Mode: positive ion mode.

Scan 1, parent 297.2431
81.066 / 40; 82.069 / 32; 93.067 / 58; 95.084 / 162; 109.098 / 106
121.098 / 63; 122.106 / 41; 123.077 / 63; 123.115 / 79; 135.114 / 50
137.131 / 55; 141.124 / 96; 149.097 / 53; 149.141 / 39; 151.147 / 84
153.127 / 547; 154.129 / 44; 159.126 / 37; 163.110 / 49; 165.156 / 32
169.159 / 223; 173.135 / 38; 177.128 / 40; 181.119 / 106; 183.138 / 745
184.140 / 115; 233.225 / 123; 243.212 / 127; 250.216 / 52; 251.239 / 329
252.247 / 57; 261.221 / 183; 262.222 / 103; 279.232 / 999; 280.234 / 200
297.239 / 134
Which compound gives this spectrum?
C18H33O3+; most likely C18H32O3 as [M+H]+. No structure assigned. Observed at 4.7 min.
Fragment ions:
  m/z 95.084 C7H11+
  m/z 123.115 C9H15+
  m/z 137.131 C10H17+
  m/z 149.097 C10H13O+
  m/z 151.147 C11H19+
  m/z 153.127 C10H17O+
  m/z 163.110 C11H15O+
  m/z 169.159 C11H21O+
  m/z 183.138 C11H19O2+
  m/z 233.225 C17H29+ loss of CH2O2 + H2O
  m/z 261.221 C18H29O+ loss of 2 H2O
  m/z 279.232 C18H31O2+ loss of H2O
  m/z 297.239 C18H33O3+ (precursor)

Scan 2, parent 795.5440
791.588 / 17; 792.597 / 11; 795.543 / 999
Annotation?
Best ion formula, uncertain: C39H80NaO14+. This ion alone may not settle the call. Observed at 4.8 min.

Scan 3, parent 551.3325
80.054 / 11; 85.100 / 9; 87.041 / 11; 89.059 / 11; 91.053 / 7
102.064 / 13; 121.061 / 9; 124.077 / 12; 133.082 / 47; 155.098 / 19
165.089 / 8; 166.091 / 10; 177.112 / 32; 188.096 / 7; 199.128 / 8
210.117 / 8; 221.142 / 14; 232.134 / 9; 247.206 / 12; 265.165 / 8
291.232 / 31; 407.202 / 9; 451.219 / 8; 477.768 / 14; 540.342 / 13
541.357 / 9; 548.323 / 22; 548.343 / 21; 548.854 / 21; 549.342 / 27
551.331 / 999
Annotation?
By mass alone: 89.059 C4H9O2+, 85.100 C6H13+. Often a marker: 89.059 (polyethylene glycol unit); isomers are possible. No confident formula. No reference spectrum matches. Observed at 4.7 min.

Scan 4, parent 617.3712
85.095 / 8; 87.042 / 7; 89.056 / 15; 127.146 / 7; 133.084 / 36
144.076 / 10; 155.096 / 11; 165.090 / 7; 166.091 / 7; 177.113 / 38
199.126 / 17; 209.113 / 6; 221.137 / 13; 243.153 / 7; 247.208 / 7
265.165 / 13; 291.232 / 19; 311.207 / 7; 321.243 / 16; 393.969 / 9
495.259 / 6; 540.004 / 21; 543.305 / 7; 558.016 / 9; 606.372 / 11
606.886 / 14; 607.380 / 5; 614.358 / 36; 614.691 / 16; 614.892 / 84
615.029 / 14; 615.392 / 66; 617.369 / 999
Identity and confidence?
Best ion formula, uncertain: C28H57O14+. This scan alone may not settle the call. Observed at 4.7 min.

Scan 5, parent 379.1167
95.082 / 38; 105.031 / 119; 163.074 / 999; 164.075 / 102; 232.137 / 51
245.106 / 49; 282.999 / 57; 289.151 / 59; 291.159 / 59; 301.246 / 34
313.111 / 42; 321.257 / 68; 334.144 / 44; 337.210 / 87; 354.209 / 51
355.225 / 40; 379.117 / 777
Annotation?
Best ion formula, uncertain: C20H20NaO6+. This scan alone may not settle the call. Observed at 4.5 min.
Fragment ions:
  m/z 105.031 C5H6NaO+
  m/z 379.117 C20H20NaO6+ (precursor)

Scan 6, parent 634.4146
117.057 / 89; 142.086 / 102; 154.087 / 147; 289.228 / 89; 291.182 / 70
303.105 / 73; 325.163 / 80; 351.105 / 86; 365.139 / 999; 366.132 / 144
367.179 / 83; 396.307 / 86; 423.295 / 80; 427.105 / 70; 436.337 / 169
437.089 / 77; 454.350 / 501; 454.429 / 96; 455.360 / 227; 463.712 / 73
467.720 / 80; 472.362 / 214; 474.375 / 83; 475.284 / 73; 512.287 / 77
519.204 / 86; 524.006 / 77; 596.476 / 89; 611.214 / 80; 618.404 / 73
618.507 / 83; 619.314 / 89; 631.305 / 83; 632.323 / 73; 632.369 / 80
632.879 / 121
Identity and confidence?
Neutral losses: C6H10O5 to 472.362, C6H12O6 to 454.350. No confident formula. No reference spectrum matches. Observed at 4.5 min.

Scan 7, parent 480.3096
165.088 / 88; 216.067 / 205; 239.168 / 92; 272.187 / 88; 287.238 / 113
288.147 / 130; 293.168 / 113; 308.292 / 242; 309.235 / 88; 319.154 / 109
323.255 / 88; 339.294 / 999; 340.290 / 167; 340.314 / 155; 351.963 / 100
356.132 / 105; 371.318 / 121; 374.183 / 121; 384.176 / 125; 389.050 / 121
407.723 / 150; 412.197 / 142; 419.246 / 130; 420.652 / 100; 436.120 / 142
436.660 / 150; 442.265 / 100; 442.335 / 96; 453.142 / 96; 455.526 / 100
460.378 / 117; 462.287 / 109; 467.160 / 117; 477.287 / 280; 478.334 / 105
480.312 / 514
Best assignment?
Best ion formula, uncertain: C23H47NO7P+. Observed at 4.5 min.

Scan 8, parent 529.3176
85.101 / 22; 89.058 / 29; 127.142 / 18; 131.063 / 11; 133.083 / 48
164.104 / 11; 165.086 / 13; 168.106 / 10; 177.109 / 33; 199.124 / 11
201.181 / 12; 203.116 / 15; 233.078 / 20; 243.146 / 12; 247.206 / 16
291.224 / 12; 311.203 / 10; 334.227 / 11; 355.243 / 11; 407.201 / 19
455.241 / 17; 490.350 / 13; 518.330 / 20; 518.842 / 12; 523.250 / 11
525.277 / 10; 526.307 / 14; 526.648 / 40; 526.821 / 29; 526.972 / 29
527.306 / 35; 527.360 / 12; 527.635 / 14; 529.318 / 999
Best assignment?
By mass alone: 89.058 C4H9O2+, 85.101 C6H13+. Often a marker: 89.058 (polyethylene glycol unit); isomers are possible. No confident formula. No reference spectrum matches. Observed at 4.7 min.

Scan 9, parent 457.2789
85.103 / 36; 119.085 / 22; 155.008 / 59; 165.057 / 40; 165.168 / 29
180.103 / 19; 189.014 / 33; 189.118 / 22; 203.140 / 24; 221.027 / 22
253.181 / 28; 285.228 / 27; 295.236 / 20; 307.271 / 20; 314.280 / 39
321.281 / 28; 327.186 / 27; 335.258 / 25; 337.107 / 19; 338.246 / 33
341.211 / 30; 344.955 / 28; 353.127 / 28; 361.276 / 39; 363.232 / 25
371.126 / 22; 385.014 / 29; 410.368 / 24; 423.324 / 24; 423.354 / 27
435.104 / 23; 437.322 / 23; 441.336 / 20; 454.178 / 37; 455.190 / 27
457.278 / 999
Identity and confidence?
Best ion formula, uncertain: C22H42NaO8+. This ion alone may not settle the call. Observed at 4.5 min.

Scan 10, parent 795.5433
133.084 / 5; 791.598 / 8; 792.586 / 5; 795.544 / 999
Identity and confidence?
Best ion formula, uncertain: C39H80NaO14+. This ion alone may not settle the call. Observed at 4.8 min.

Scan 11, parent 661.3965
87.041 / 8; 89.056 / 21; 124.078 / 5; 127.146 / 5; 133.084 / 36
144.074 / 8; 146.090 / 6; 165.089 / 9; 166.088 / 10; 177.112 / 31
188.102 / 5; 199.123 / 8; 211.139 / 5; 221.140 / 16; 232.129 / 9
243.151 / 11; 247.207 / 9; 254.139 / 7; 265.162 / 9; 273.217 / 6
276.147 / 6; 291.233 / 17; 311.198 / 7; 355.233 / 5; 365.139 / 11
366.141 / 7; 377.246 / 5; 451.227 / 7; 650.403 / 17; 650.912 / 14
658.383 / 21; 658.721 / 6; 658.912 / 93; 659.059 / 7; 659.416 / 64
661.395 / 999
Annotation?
Best ion formula, uncertain: C30H61O15+. Observed at 4.6 min.

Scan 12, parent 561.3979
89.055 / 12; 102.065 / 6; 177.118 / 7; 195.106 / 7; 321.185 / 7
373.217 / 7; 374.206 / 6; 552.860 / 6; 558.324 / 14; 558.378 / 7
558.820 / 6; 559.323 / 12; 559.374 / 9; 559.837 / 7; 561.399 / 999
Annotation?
Best ion formula, uncertain: C28H58NaO9+. This scan alone may not settle the call. Observed at 4.7 min.

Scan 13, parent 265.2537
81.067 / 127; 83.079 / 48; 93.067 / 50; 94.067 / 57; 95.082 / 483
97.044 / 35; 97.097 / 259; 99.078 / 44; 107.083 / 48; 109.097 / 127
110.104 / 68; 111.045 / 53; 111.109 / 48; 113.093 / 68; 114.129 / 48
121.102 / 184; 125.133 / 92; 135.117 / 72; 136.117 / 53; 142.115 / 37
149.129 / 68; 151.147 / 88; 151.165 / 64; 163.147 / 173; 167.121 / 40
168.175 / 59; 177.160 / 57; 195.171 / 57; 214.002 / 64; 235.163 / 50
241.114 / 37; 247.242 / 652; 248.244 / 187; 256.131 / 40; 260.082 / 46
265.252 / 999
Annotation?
Ion formula C18H33O+; adduct and structure open. Observed at 4.8 min.

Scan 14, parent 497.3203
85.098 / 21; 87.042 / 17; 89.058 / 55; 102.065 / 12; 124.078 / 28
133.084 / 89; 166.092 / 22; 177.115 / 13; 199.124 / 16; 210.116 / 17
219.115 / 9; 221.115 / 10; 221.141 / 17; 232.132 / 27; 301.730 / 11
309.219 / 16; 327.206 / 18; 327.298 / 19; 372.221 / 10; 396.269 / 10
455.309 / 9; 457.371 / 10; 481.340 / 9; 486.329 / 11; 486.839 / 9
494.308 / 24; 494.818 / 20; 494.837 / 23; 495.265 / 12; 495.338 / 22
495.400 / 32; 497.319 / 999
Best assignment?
By mass alone: 89.058 C4H9O2+, 87.042 C4H7O2+. Often a marker: 89.058 (polyethylene glycol unit); isomers are possible. No confident formula. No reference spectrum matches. Observed at 4.8 min.

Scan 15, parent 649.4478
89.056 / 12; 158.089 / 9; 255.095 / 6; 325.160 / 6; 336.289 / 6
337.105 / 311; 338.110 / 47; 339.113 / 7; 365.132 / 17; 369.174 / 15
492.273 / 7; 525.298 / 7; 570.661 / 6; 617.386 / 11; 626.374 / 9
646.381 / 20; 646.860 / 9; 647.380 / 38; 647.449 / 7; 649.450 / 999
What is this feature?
Best ion formula, uncertain: C32H66NaO11+. This ion alone may not settle the call. Observed at 4.7 min.

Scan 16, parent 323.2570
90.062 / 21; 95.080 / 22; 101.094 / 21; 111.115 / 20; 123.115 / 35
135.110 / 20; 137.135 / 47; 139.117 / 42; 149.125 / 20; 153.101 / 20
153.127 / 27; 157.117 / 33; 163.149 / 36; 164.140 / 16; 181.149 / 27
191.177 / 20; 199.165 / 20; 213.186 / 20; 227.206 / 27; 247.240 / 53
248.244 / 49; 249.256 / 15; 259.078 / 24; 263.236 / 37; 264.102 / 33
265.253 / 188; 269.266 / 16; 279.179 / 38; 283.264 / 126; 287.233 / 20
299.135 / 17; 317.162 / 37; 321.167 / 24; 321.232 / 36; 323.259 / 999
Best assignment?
Best ion formula, uncertain: C20H35O3+. Observed at 4.8 min.

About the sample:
Organism or sample type: Homo sapiens
MS platform: maXis
Run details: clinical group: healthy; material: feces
Data set: DrugMetabolism
Accession: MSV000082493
